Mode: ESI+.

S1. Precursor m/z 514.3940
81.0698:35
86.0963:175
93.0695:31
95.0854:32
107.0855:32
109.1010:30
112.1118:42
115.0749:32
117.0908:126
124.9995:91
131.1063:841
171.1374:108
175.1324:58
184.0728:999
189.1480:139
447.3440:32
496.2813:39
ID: Fragments with one fitting formula: 171.1374 C10H19O2+, 131.1063 C7H15O2+, 117.0908 C6H13O2+, 86.0963 C5H12N+. It comes off at 9.2 min.

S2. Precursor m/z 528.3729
81.0699:118 (C6H9+)
87.0439:999 (C4H7O2+)
93.0697:96 (C7H9+)
95.0852:144 (C7H11+)
107.0852:143 (C8H11+)
109.1011:135 (C8H13+)
115.0751:194 (C6H11O2+)
117.0908:837 (C6H13O2+)
119.0852:92 (C9H11+)
121.1008:128
131.0702:170 (C6H11O3+)
131.1064:112 (C7H15O2+)
133.1010:106
145.0856:920
147.1161:94 (C11H15+)
159.1164:98
175.1326:315 (C9H19O3+)
233.1731:116
ID: Likely formula C25H50O10 ([M+NH4]+, ion C25H54NO10+). (p = 0.81). It comes off at 9.2 min.

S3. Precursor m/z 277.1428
81.0698:104 (C6H9+ (C10H12O4 lost))
95.0853:99 (C7H11+ (C9H10O4 lost))
107.0854:80 (C8H11+ (C8H10O4 lost))
109.1008:95 (C8H13+ (C8H8O4 lost))
121.1009:93
133.1008:78
149.0230:999 (C8H5O3+ (C8H16O lost))
169.0872:146
175.0748:156 (C11H11O2+ (C5H10O2 lost))
179.1061:136 (C11H15O2+ (C5H6O2 lost))
191.1060:102 (C12H15O2+ (C4H6O2 lost))
203.0696:122 (C12H11O3+ (C4H10O lost))
231.1738:99
244.0549:84
245.0582:913
259.1324:124 (C16H19O3+ (H2O lost))
259.1687:239
277.1431:93 (C16H21O4+ (precursor))
ID: Tentative composition C16H21O4+. (p = 0.79). It comes off at 9.2 min.

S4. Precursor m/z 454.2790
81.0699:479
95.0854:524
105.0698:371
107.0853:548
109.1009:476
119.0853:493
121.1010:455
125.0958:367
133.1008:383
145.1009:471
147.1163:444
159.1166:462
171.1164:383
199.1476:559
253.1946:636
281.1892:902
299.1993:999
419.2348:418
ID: Fragments with one fitting formula: 171.1164 C13H15+, 147.1163 C11H15+, 125.0958 C8H13O+, 119.0853 C9H11+, 109.1009 C8H13+, 107.0853 C8H11+, 105.0698 C8H9+, 95.0854 C7H11+, 81.0699 C6H9+. It comes off at 9.2 min.

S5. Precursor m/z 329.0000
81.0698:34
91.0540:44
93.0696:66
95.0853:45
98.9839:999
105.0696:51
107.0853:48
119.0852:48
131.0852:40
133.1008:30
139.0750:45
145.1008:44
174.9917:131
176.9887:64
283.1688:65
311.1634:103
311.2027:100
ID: Fragments with one fitting formula: 105.0696 C8H9+, 93.0696 C7H9+. It comes off at 9.3 min.

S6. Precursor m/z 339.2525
81.0698:280 (C6H9+)
93.0697:394 (C7H9+)
95.0853:314 (C7H11+)
98.9839:382
105.0696:260 (C8H9+)
107.0853:235 (C8H11+)
109.1010:265 (C8H13+)
119.0852:307 (C9H11+)
121.1009:256
127.1114:698 (C8H15O+)
133.1008:999
145.1008:274
155.1063:408 (C9H15O2+ (C11H20O2 lost))
159.1164:244
217.1585:326
285.2204:311 (C20H29O+ (3 H2O lost))
303.2298:690
321.1873:263
ID: Likely formula C20H34O4 ([M+H]+, ion C20H35O4+). (p = 0.75). It comes off at 9.3 min.

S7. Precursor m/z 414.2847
81.0698:251 (C6H9+)
95.0853:293 (C7H11+)
105.0697:198 (C8H9+)
107.0852:262 (C8H11+)
109.1009:296 (C8H13+)
119.0851:220 (C9H11+)
121.1009:244
123.1166:205 (C9H15+)
135.1165:206 (C10H15+)
267.1217:999
285.1324:492 (C14H21O6+ (C8H19N lost))
315.2309:223 (C21H31O2+ (CH9NO4 lost))
323.1840:260
343.2256:215 (C22H31O3+ (H9NO3 lost))
361.2357:340 (C22H33O4+ (2 H2O + NH3 lost))
373.1970:200
379.1900:196
379.2487:233
ID: Likely formula C22H36O6 ([M+NH4]+, ion C22H40NO6+). (p = 0.98). It comes off at 9.3 min.

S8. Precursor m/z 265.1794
95.0853:197 (C7H11+ (C9H14O3 lost))
107.0853:169 (C8H11+ (C8H14O3 lost))
109.1009:138 (C8H13+ (C8H12O3 lost))
119.0852:157 (C9H11+ (C7H14O3 lost))
121.1009:142
133.1008:167
145.1009:240
159.1165:220
163.1114:144 (C11H15O+ (C5H10O2 lost))
173.1322:135 (C13H17+ (C3H8O3 lost))
189.1270:182 (C13H17O+ (C3H8O2 lost))
201.1633:245 (C15H21+ (CH2O2 + H2O lost))
211.1477:157 (C16H19+ (3 H2O lost))
219.1739:563 (C15H23O+ (CH2O2 lost))
223.1113:606
229.1582:470 (C16H21O+ (2 H2O lost))
247.1687:999 (C16H23O2+ (H2O lost))
265.1798:186 (C16H25O3+ (precursor))
ID: Likely formula C16H24O3 ([M+H]+, ion C16H25O3+). (p = 0.89). It comes off at 9.3 min.

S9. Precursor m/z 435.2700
81.0699:40 (C6H9+)
93.0697:42 (C7H9+)
95.0853:55 (C7H11+)
107.0853:42 (C8H11+)
109.1008:48 (C8H13+)
121.1009:41
133.1008:35
146.9814:282
155.0676:334 (C6H12NaO3+)
164.9921:59
173.0417:584 (C5H10NaO5+)
209.1166:126 (C12H17O3+)
217.0232:34
235.0337:171
265.0804:46
285.2177:106 (C18H30NaO+ (C5H10O5 lost))
335.1219:288
435.2711:999 (C23H40NaO6+ (precursor))
ID: Tentative composition C23H40NaO6+. (p = 0.56). It comes off at 9.4 min.
Structure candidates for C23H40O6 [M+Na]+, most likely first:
  CC(=O)CCC1C(C)(OC2OCC(O)C(O)C2O)CCC2C(C)(C)CCCC21C, p=0.40
  other, p=0.60

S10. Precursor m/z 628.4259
97.0646:36
103.0751:141 (C5H11O2+)
115.0751:154 (C6H11O2+)
117.0906:91 (C6H13O2+)
131.0700:999 (C6H11O3+)
175.1328:35
189.1116:43 (C9H17O4+)
ID: Likely formula C30H58O12 ([M+NH4]+, ion C30H62NO12+). (p = 0.78). It comes off at 9.4 min.

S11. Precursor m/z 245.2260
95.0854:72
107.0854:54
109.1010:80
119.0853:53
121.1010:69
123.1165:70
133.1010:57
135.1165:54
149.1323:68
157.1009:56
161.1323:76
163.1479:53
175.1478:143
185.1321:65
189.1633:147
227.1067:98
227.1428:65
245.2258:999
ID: Neutral losses: C4H8 to 189.1633. Fragments with one fitting formula: 163.1479 C12H19+, 161.1323 C12H17+, 149.1323 C11H17+, 135.1165 C10H15+, 123.1165 C9H15+, 119.0853 C9H11+, 109.1010 C8H13+, 107.0854 C8H11+, 95.0854 C7H11+. It comes off at 9.4 min.

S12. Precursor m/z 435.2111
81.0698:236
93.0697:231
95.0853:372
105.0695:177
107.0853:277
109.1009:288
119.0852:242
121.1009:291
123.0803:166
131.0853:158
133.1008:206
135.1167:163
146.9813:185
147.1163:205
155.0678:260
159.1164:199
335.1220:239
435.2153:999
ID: Formula candidates: C18H37NaO8P+ 0.18. Fragments with one fitting formula: 147.1163 C11H15+, 135.1167 C10H15+, 131.0853 C10H11+, 123.0803 C8H11O+, 119.0852 C9H11+, 109.1009 C8H13+, 107.0853 C8H11+, 105.0695 C8H9+, 95.0853 C7H11+, 93.0697 C7H9+, 81.0698 C6H9+. It comes off at 9.4 min.

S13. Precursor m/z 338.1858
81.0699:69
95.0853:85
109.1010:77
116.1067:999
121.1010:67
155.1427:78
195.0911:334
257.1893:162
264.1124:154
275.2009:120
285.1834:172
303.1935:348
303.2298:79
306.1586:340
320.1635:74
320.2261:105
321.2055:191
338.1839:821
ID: Neutral losses: CH4O to 306.1586. Fragments with one fitting formula: 155.1427 C10H19O+, 116.1067 C6H14NO+, 109.1010 C8H13+, 95.0853 C7H11+, 81.0699 C6H9+. It comes off at 9.4 min.

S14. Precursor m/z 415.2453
81.0698:141 (C6H9+)
83.0854:311 (C6H11+)
95.0853:192 (C7H11+)
98.9839:283 (H4O4P+)
101.0958:400 (C6H13O+)
105.0696:127 (C8H9+)
109.1008:162 (C8H13+)
119.0853:125 (C9H11+)
121.1007:139
124.9995:480 (C2H6O4P+)
143.0101:323 (C2H8O5P+)
199.0724:999 (C6H16O5P+)
225.0883:224 (C8H18O5P+ (C10H22O3 lost))
243.0985:178 (C8H20O6P+ (C10H20O2 lost))
299.1608:349 (C12H28O6P+ (C6H12O2 lost))
315.1554:130 (C12H28O7P+ (C6H12O lost))
397.2368:158
415.2463:526 (C18H40O8P+ (precursor))
ID: [M+H]+ of C18H39O8P; probably bis(2-butoxyethyl) 2-(3-hydroxybutoxy)ethyl phosphate, CCCCOCCOP(=O)(OCCOCCCC)OCCOCCC(C)O or a near isomer. Likely class: Organic phosphoric acids and derivatives. (p = 0.79). It comes off at 9.4 min.

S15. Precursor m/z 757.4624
81.0699:9
95.0494:12 (C6H7O+)
95.0857:15 (C7H11+)
107.0852:9
112.1119:18 (C7H14N+)
119.0851:9
230.2480:28 (C14H32NO+)
248.2012:25 (C16H26NO+)
643.4112:8
661.4213:53 (C40H57N2O6+ (C2H8O4 lost))
679.4304:120 (C40H59N2O7+ (C2H6O3 lost))
697.4410:270 (C40H61N2O8+ (C2H4O2 lost))
739.4516:109 (C42H63N2O9+ (H2O lost))
757.4626:999 (C42H65N2O10+ (precursor))
ID: Likely formula C42H64N2O10 ([M+H]+, ion C42H65N2O10+). (p = 0.73). It comes off at 9.4 min.
Structure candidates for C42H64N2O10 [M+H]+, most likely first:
  CNCCNCC1(O)C2OC(=O)C=C2C2C(CC3(O)C2(C)CCC2C3(O)CC3CC(C(C)C4CCCC4)CCC4C(O)CCC2(C=O)C34OC(C)=O)C1O (in silico), p=0.05
  CNCCNCC1(O)C2OC(=O)C=C2C2C(CC3(OC(C)=O)C2(C)CCC2C3(O)CC3CC(C(C)C4CCCC4)CCC4C(O)CCC2(C=O)C34O)C1O (in silico), p=0.03
  CNCCNCC1(O)C2OC(=O)C=C2C2C(CC3(O)C2(C)CCC2C3(O)CC3CC(C(C)C4CCCC4)CCC4C(OC(C)=O)CCC2(C=O)C34O)C1O (in silico), p=0.03
  other, p=0.89

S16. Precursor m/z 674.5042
99.0802:65 (C6H11O+)
101.0959:67 (C6H13O+)
115.0751:187 (C6H11O2+)
117.0907:999 (C6H13O2+)
175.1325:408 (C9H19O3+)
230.2474:43 (C14H32NO+)
233.1741:151 (C12H25O4+)
291.2161:34
447.3461:43
ID: [M+NH4]+ of C33H68O12, probably PPG (11), CC(O)COC(C)COC(C)COC(C)COC(C)COC(C)COC(C)COC(C)COC(C)COC(C)COC(C)CO. (p = 0.71). It comes off at 9.4 min.
Structure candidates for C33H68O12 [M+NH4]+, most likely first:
  PPG (11), CC(O)COC(C)COC(C)COC(C)COC(C)COC(C)COC(C)COC(C)COC(C)COC(C)COC(C)CO, p=0.71
  other, p=0.29

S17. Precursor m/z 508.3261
86.0963:44 (C5H12N+)
104.1067:999 (C5H14NO+)
132.1015:233 (C6H14NO2+)
178.1069:49 (C7H16NO4+)
508.3257:632 (C28H46NO7+ (precursor))
ID: [M+H]+ of C28H45NO7; probably CCC=CCC=CCC=CCC=CCC=CCC(=O)OCC(O)COC(OCC[N+](C)(C)C)C(=O)[O-] or a near isomer. (p = 0.71). It comes off at 9.5 min.
Structure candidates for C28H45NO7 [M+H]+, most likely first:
  CCC=CCC=CCC=CCC=CCC=CCC(=O)OCC(O)COC(OCC[N+](C)(C)C)C(=O)[O-], p=0.71
  other, p=0.29

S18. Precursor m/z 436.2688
81.0698:98 (C6H9+)
95.0852:185 (C7H11+)
107.0852:146 (C8H11+)
109.1010:130 (C8H13+)
119.0853:100 (C9H11+)
121.1008:178
135.1163:90 (C10H15+)
147.1164:96 (C11H15+)
281.2248:134 (C21H29+ (C3H9NO6 lost))
309.2196:206 (C22H29O+ (C2H9NO5 lost))
327.2307:573 (C22H31O2+ (C2H7NO4 lost))
337.2155:154 (C23H29O2+ (CH9NO4 lost))
355.2260:999 (C23H31O3+ (CH7NO3 lost))
373.2365:600 (C23H33O4+ (CH5NO2 lost))
383.2206:160 (C24H31O4+ (2 H2O + NH3 lost))
383.2588:89
401.2304:989 (C24H33O5+ (H2O + NH3 lost))
419.2397:169
ID: [M+NH4]+ of C24H34O6; a weak lead is CC(C)C1=CC23CCC4C(C)(C(=O)O)CCCC4(C)C2CC1C(C(=O)O)C3C(=O)O or something close to it. (p = 0.50). It comes off at 9.5 min.
Structure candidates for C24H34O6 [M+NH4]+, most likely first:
  CC(C)C1=CC23CCC4C(C)(C(=O)O)CCCC4(C)C2CC1C(C(=O)O)C3C(=O)O, p=0.36
  CC(C)C1=CC23CCC4C(C)(C(=O)O)CCCC4(C)C2CC1C(OC=O)C3C(=O)O, p=0.06
  CC(C)C12C=C3C(CC4C(C)(C(=O)O)CCCC4(C)C3CC1)C(C(=O)O)C2C(=O)O, p=0.04
  other, p=0.54

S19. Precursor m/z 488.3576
81.0699:269 (C6H9+)
85.0283:463 (C4H5O2+)
95.0853:328 (C7H11+)
107.0853:286 (C8H11+)
109.1010:302 (C8H13+)
121.1009:208
123.1165:161 (C9H15+)
129.0543:202 (C6H9O3+)
133.1008:237
147.1165:158 (C11H15+)
149.1322:313 (C11H17+)
161.1321:161 (C12H17+)
163.1478:681 (C12H19+)
175.1478:306 (C13H19+)
201.1632:165 (C15H21+)
245.2258:263 (C18H29+)
271.2412:999
289.2516:423
ID: Likely formula C26H46O7 ([M+NH4]+, ion C26H50NO7+). (p = 0.96). It comes off at 9.5 min.

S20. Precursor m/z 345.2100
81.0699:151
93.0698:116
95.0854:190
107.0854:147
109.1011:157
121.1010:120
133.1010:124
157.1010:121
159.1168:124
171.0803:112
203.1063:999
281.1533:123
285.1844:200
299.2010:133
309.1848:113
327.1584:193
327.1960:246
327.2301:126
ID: Fragments with one fitting formula: 157.1010 C12H13+, 109.1011 C8H13+, 107.0854 C8H11+, 95.0854 C7H11+, 93.0698 C7H9+, 81.0699 C6H9+. It comes off at 9.5 min.

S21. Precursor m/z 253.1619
81.0699:154 (C6H9+ (C9H16OS lost))
95.0854:229 (C7H11+ (C8H14OS lost))
105.0697:158 (C8H9+ (C7H16OS lost))
107.0854:161 (C8H11+ (C7H14OS lost))
109.1011:166 (C8H13+ (C7H12OS lost))
119.0853:229 (C9H11+ (C6H14OS lost))
121.1010:149
123.1165:107 (C9H15+ (C6H10OS lost))
133.1009:141
147.1165:199 (C11H15+ (C4H10OS lost))
161.1323:98 (C12H17+ (C3H8OS lost))
165.0543:149
175.1479:105 (C13H19+ (C2H6OS lost))
179.1064:258
189.1634:111 (C14H21+ (CH4OS lost))
203.1791:143 (C15H23+ (H2OS lost))
235.1690:214
253.1611:999 (C15H25OS+ (precursor))
ID: Tentative composition C15H25OS+. (p = 0.58). It comes off at 9.5 min.

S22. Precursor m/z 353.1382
81.0699:261 (C6H9+)
95.0854:301 (C7H11+)
107.0853:252 (C8H11+)
109.1010:273 (C8H13+)
119.0853:185 (C9H11+)
121.1010:211
133.1010:216
233.0954:237 (C17H13O+ (C4H8O4 lost))
261.0903:716 (C18H13O2+ (C3H8O3 lost))
267.0644:330 (C16H11O4+ (C5H10O lost))
289.0849:332 (C19H13O3+ (C2H8O2 lost))
289.2161:224
293.1165:221 (C19H17O3+ (C2H4O2 lost))
299.0904:579 (C17H15O5+ (C4H6 lost))
306.0875:413 (C19H14O4+•)
317.2103:204
321.1115:999 (C20H17O4+ (CH4O lost))
335.2043:374
ID: Tentative composition C21H21O5+. This scan alone may not settle the call. (p = 0.77). It comes off at 9.5 min.

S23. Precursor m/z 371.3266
81.0699:98 (C6H9+)
93.0698:71 (C7H9+)
95.0854:155 (C7H11+)
105.0696:66 (C8H9+)
107.0854:91 (C8H11+)
109.1011:129 (C8H13+)
119.0854:66 (C9H11+)
121.1010:90
123.1166:84 (C9H15+)
133.1008:71
135.1165:67 (C10H15+)
145.1010:63
268.2629:999 (C17H34NO+ (C4H9NO2 lost))
291.1575:105
336.2240:73
353.1727:96
353.2109:104
353.2490:67
ID: Tentative composition C21H43N2O3+. (p = 0.87). It comes off at 9.6 min.

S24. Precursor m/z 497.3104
81.0699:125 (C6H9+)
83.0491:94 (C5H7O+)
93.0697:125 (C7H9+)
95.0490:160 (C6H7O+)
95.0854:64 (C7H11+)
107.0854:138 (C8H11+)
109.0646:114 (C7H9O+)
109.1010:999 (C8H13+)
121.1009:91
123.1166:106 (C9H15+)
127.0751:80 (C7H11O2+)
135.0802:88 (C9H11O+)
145.1010:88
151.1115:97 (C10H15O+)
155.0701:128 (C8H11O3+)
159.1166:83
193.1584:130 (C13H21O+)
205.1220:71 (C13H17O2+)
ID: Likely formula C27H44O8 ([M+H]+, ion C27H45O8+). (p = 0.85). It comes off at 9.6 min.

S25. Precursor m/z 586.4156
81.0698:58 (C6H9+)
85.0648:57 (C5H9O+)
87.0440:794 (C4H7O2+)
95.0853:58 (C7H11+)
97.0649:54 (C6H9O+)
99.0802:68 (C6H11O+)
101.0961:61 (C6H13O+)
103.0754:92 (C5H11O2+)
109.0645:61 (C7H9O+)
109.1013:67 (C8H13+)
115.0752:196 (C6H11O2+)
117.0908:999 (C6H13O2+)
131.0701:618 (C6H11O3+)
131.1065:73 (C7H15O2+)
145.0858:443
175.1327:431 (C9H19O3+)
233.1740:124 (C12H25O4+)
447.3452:67
ID: Likely formula C28H56O11 ([M+NH4]+, ion C28H60NO11+). (p = 0.83). It comes off at 9.6 min.
